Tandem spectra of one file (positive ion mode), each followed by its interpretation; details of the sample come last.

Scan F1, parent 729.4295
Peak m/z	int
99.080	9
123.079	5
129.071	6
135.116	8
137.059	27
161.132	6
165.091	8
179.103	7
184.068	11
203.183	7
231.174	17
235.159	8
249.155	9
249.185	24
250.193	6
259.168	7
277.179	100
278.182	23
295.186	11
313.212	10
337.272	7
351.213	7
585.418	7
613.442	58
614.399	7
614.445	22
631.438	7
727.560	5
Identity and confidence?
Small ions: 161.132 C12H17+, 135.116 C10H15+, 99.080 C6H11O+. Observed at 9.3 min.

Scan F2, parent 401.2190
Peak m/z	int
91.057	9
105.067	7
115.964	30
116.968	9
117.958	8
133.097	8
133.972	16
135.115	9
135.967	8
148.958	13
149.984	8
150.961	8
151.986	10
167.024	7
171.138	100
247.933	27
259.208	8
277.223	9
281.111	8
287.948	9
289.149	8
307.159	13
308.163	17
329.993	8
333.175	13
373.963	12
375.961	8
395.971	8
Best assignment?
Small ions: 133.097 C5H13N2O2+. Observed at 9.3 min.

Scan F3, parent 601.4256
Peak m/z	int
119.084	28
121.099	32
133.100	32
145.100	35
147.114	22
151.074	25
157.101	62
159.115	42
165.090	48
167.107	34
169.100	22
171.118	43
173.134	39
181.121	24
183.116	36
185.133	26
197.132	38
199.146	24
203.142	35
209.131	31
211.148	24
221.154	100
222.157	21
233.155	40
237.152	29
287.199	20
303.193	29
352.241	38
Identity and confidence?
Small ions: 169.100 C13H13+, 145.100 C11H13+, 133.100 C10H13+. Observed at 9.4 min.

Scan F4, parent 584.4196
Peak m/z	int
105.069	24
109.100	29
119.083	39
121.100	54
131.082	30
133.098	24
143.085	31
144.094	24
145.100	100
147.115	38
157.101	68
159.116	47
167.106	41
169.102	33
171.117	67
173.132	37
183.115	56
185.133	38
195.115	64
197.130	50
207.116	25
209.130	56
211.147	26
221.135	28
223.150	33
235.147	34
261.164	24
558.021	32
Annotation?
Small ions: 167.106 C10H15O2+, 159.116 C12H15+, 145.100 C11H13+, 143.085 C11H11+, 121.100 C9H13+, 105.069 C8H9+. Observed at 9.4 min.

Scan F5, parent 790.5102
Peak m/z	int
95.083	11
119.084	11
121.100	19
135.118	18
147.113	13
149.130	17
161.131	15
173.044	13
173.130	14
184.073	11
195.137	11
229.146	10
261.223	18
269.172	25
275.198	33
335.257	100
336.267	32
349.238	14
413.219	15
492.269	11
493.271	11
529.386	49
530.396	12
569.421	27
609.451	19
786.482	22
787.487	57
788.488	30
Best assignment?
Small ions: 173.044 C8H5N4O+, 121.100 C9H13+. Observed at 9.5 min.

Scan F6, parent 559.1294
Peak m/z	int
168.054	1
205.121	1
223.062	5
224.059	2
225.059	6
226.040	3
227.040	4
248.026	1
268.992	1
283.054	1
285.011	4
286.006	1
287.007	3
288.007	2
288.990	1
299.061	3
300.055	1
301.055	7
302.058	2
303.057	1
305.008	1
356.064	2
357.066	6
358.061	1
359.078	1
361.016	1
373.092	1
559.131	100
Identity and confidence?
Small ions: 168.054 C10H6N3+. Observed at 10.0 min.

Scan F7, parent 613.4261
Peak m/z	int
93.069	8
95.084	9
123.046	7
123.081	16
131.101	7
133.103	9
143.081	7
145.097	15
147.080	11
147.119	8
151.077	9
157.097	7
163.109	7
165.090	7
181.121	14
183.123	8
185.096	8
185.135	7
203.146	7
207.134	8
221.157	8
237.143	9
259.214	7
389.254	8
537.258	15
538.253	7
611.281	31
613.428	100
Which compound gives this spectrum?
Small ions: 157.097 C7H13N2O2+, 93.069 C7H9+. Observed at 10.2 min.

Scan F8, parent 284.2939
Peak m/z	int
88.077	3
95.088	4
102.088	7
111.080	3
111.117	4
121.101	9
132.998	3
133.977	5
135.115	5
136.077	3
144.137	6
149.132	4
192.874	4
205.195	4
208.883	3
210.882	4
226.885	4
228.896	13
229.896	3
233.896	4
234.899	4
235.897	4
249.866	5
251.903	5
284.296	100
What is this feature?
Small ions: 144.137 C8H18NO+, 111.117 C8H15+. Observed at 10.2 min.

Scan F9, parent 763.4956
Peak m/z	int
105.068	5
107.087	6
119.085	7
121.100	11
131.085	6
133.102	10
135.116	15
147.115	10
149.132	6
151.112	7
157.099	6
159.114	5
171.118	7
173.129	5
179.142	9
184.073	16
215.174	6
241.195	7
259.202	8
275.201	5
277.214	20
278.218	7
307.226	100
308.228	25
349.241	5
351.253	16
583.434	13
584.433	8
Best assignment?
Precursor loses C6H12O6 to 583.434. Small ions: 149.132 C11H17+, 131.085 C10H11+, 121.100 C9H13+, 119.085 C9H11+. Observed at 10.3 min.

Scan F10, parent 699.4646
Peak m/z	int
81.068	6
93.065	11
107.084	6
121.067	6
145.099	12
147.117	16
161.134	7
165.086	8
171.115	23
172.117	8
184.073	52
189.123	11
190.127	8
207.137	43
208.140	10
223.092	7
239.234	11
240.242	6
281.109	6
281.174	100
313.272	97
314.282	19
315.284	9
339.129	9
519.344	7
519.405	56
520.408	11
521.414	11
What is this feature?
Unassigned. Observed at 10.5 min.

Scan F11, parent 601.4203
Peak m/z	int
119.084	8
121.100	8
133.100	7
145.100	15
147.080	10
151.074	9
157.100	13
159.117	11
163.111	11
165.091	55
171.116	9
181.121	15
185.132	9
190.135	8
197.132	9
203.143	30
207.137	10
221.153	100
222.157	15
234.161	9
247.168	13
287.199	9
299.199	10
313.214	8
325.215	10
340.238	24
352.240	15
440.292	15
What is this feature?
Ion formula probably C40H57O4+. (p = 0.79). Observed at 10.5 min.
Fragment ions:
  119.084 = C9H11+
  121.100 = C9H13+
  133.100 = C10H13+
  145.100 = C11H13+
  147.080 = C10H11O+
  151.074 = C9H11O2+
  157.100 = C12H13+
  159.117 = C12H15+
  163.111 = C11H15O+
  165.091 = C10H13O2+
  171.116 = C13H15+
  181.121 = C11H17O2+
  185.132 = C14H17+
  197.132 = C15H17+
  203.143 = C14H19O+
  207.137 = C13H19O2+
  247.168 = C16H23O2+
  287.199 = C19H27O2+
  299.199 = C20H27O2+
  313.214 = C21H29O2+
  325.215 = C22H29O2+
  340.238 = C23H32O2+•

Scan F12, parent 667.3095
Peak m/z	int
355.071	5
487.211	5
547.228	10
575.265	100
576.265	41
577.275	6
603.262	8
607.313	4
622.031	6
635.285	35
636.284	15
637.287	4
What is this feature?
C38H43N4O7+; most likely C38H42N4O7 as [M+H]+. No structure assigned. Observed at 10.6 min.

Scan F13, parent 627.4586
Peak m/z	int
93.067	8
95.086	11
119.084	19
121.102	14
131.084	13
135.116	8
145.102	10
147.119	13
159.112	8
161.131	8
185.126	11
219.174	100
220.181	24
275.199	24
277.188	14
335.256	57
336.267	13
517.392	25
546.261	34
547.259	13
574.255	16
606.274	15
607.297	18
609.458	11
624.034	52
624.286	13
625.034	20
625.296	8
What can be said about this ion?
Ion formula probably C39H63O6+. Observed at 10.7 min.

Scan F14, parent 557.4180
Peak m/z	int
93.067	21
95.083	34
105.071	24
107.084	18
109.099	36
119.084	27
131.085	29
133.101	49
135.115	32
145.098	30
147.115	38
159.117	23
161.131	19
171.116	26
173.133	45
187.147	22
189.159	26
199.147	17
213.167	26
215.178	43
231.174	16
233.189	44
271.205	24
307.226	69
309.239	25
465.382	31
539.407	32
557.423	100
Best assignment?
Precursor loses H2O to 539.407. Small ions: 171.116 C13H15+, 131.085 C10H11+. Observed at 11.0 min.

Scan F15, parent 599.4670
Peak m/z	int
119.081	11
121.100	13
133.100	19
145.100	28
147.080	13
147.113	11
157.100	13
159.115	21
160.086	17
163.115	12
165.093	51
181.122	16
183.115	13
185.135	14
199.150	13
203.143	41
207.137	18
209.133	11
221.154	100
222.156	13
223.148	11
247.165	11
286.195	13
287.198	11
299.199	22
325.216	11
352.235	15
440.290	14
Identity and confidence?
Small ions: 160.086 C9H10N3+, 157.100 C12H13+, 145.100 C11H13+, 133.100 C10H13+, 119.081 C4H11N2O2+. Observed at 11.1 min.

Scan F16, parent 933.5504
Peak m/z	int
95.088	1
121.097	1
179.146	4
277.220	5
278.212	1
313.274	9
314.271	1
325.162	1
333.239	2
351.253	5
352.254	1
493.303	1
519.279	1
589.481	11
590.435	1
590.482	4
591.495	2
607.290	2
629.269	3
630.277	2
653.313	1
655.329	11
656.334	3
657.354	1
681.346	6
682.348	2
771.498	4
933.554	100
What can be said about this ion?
Precursor loses C6H10O5 to 771.498. Small ions: 121.097 C4H13N2O2+. Observed at 11.4 min.

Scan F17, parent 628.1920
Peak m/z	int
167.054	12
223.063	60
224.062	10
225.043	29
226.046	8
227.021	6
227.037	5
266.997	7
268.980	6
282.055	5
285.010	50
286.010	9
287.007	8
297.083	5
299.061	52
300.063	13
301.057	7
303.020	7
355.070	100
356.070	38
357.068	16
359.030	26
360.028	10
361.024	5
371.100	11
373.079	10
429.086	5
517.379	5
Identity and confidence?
Reads as siloxane background ion. (p = 0.95). Observed at 11.4 min.

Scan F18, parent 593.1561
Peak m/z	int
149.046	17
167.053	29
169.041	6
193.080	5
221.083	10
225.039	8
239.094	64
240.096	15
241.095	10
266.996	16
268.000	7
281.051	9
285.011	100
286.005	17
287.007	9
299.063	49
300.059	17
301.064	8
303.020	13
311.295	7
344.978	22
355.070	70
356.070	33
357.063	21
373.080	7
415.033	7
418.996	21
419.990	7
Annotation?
Reads as siloxane background ion. (p = 0.95). Observed at 11.4 min.

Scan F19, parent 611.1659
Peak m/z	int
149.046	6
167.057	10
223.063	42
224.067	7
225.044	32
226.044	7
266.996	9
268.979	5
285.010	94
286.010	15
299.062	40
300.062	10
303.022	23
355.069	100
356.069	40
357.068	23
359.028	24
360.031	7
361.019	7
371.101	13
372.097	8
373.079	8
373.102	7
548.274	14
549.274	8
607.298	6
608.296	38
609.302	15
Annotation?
Reads as siloxane background ion. (p = 0.95). Observed at 11.5 min.

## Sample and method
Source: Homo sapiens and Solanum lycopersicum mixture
MS platform: maXis
Preparation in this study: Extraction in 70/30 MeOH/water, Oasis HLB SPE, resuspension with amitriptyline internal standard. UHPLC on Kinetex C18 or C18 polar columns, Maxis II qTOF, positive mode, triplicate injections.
Serum percent: 0
Material: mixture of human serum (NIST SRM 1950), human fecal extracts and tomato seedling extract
Extract: 70/30 methanol/water, SPE Oasis HLB
Dataset: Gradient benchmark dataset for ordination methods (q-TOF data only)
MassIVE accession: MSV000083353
